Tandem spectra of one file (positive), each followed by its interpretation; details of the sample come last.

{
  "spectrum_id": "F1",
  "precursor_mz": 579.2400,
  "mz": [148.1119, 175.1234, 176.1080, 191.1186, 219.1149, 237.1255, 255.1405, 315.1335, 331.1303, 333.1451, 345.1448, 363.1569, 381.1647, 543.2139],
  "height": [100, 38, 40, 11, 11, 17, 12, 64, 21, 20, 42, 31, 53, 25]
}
By mass alone: 148.1119 C10H14N+. Formula: undetermined. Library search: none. tR 0.7 min.

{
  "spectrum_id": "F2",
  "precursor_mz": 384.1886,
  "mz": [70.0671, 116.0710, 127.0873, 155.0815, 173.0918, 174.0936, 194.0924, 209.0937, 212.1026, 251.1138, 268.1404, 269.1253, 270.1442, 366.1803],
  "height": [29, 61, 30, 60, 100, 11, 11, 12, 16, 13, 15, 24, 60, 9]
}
C16H26N5O6+; most likely C16H25N5O6 as [M+H]+. No structure assigned. Class: Polypeptides. Confidence 0.85. tR 0.5 min.
Possible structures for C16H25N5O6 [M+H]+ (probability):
- NCC(=O)NCC(=O)N1CCCC1C(=O)NCC(=O)N1CCCC1C(=O)O (in silico): 0.16
- NC(=O)CC(N)C(=O)N1CCCC1C(=O)NCC(=O)N1CCCC1C(=O)O (in silico): 0.04
- other: 0.80
Peak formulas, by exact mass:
- 116.0710 = C5H10NO2+
- 127.0873 = C6H11N2O+
- 155.0815 = C7H11N2O2+
- 173.0918 = C7H13N2O3+
- 194.0924 = C9H12N3O2+
- 212.1026 = C9H14N3O3+
- 251.1138 = C11H15N4O3+
- 268.1404 = C11H18N5O3+
- 269.1253 = C11H17N4O4+

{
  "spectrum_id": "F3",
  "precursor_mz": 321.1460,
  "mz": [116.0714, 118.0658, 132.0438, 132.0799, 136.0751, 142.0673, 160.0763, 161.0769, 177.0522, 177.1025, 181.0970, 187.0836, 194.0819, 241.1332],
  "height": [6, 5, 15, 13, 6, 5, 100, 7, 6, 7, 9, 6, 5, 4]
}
C16H21N2O5+; most likely C16H20N2O5 as [M+H]+. No structure assigned. Confidence 0.79. tR 0.8 min.
Possible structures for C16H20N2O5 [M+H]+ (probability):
- O=C(O)CCCC(NCCc1c[nH]c2ccc(O)cc12)C(=O)O (in silico): 0.15
- O=C(O)CCC(O)CC(=O)NCCc1c[nH]c2ccc(O)cc12 (in silico): 0.03
- other: 0.82
Peak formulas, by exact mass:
- 116.0714 = C5H10NO2+
- 118.0658 = C8H8N+
- 132.0438 = C8H6NO+
- 136.0751 = C8H10NO+
- 160.0763 = C10H10NO+
- 177.1025 = C10H13N2O+
- 181.0970 = C9H13N2O2+
- 194.0819 = C10H12NO3+
- 241.1332 = C15H17N2O+ (loss of CH4O4)

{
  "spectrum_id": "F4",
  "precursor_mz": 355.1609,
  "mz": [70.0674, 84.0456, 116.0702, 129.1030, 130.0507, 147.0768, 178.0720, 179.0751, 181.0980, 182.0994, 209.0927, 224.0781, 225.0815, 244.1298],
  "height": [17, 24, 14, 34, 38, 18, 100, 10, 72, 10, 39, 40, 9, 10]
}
C15H23N4O6+; most likely C15H22N4O6 as [M+H]+. No structure assigned. Confidence 0.90. tR 0.4 min.
Possible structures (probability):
- NC(=O)CCC(NC(=O)C1CCCN1C(=O)C1CCC(=O)N1)C(=O)O as [M+H]+ (in silico): 0.19
- Glu-Pro-Gln, NC(=O)CCC(NC(=O)C1CCCN1C(=O)C(N)CCC(=O)O)C(=O)O as [M+H-H2O]+: 0.09
- other: 0.72
Peak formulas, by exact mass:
- 116.0702 = C5H10NO2+
- 129.1030 = C6H13N2O+
- 130.0507 = C5H8NO3+
- 147.0768 = C5H11N2O3+
- 178.0720 = C6H12NO5+
- 181.0980 = C9H13N2O2+
- 209.0927 = C10H13N2O3+
- 244.1298 = C10H18N3O4+

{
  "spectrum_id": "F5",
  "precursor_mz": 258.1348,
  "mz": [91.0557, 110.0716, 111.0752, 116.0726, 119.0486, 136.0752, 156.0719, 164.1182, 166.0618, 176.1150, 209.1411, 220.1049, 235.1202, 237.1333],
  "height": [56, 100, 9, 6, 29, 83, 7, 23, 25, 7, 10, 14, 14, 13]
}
By mass alone: 164.1182 C9H14N3+, 110.0716 C5H8N3+. Commonly read as 110.0716 (histidine immonium), though other structures fit. Formula: undetermined. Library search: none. tR 0.9 min.

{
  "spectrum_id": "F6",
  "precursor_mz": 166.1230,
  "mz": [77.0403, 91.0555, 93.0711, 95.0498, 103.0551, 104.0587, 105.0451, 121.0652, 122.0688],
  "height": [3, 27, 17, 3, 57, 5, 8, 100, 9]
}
Composition C10H16NO+; not identified further. A better scan would help confirm this. Confidence 0.98. tR 0.4 min.
Peak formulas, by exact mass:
- 93.0711 = C7H9+ (loss of C3H7NO)
- 103.0551 = C8H7+ (loss of C2H9NO)
- 121.0652 = C8H9O+ (loss of C2H7N)

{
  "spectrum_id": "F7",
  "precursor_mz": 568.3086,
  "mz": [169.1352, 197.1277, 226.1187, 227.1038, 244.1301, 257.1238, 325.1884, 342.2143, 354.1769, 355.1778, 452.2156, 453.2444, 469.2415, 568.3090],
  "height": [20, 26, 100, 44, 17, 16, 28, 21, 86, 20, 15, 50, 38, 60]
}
Formula: undetermined. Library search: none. tR 0.9 min.

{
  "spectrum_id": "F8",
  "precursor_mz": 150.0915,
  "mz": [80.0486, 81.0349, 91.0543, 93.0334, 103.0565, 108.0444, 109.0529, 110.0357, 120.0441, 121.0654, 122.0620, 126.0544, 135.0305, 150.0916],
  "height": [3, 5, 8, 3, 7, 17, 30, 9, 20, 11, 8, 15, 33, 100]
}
Tentative composition C9H12NO+. Confidence 0.81. tR 0.5 min.
Peak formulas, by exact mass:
- 91.0543 = C7H7+ (loss of C2H5NO)
- 93.0334 = C6H5O+ (loss of C3H7N)
- 108.0444 = C6H6NO+ (loss of C3H6)
- 109.0529 = C6H7NO+•
- 120.0441 = C7H6NO+ (loss of C2H6)
- 121.0654 = C8H9O+ (loss of CH3N)
- 150.0916 = C9H12NO+ precursor

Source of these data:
Source given for the study: food metagenome
Mass spectrometer: maXis
Preparation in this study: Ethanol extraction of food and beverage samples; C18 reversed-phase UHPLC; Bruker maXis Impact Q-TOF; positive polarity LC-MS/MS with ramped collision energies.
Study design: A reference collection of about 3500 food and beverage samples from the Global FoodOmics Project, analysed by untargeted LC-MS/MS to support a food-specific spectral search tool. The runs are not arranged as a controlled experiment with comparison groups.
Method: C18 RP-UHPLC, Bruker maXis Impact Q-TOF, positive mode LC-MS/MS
Material: food and beverage
Extract: ethanol
Data set: Global Foodomics dataset 3500
